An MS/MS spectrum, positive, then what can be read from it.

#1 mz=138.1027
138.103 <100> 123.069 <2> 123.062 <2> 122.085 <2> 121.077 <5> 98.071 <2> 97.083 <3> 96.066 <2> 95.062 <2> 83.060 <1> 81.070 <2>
Losses from the precursor: NH3 to 121.077. Peaks explained: 121.077 C7H9N2+, 98.071 C4H8N3+, 83.060 C4H7N2+, 81.070 C6H9+. C7H12N3+; most likely C7H11N3 as [M+H]+. No structure assigned. Retention 600 s.

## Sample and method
Organism: Escherichia coli
Acquired on: maXis 4G
Preparation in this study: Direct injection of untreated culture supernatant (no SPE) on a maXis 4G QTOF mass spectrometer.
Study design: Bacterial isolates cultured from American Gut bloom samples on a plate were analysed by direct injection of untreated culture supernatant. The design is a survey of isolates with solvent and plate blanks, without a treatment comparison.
Extract: untreated, no SPE
Setting: American Gut bloom isolates
Material: culture supernatant
Method: direct injection, maXis 4G
Dataset: AMG Bloom Attack untreated supernatant
